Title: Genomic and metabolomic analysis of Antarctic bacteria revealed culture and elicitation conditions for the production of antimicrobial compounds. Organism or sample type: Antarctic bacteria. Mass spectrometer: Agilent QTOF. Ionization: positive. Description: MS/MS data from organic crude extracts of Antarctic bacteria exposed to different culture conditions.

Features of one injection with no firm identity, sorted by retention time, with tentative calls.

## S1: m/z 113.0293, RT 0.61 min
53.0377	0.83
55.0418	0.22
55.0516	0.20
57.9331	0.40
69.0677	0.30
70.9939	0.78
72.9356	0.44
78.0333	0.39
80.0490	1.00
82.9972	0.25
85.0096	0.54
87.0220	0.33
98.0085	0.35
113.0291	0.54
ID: Unknown.

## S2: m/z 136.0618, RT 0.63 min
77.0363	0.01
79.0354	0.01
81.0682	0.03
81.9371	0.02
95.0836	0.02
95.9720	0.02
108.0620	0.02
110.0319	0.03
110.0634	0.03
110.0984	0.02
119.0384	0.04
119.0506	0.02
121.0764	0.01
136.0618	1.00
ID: The ion is C5H6N5+. A better scan would help confirm this.

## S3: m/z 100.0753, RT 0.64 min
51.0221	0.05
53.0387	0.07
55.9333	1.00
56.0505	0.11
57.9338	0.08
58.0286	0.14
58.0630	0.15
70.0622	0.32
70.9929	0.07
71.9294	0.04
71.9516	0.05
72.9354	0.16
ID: The ion is C5H10NO+. Much of the strong signal is not assigned to this ion.
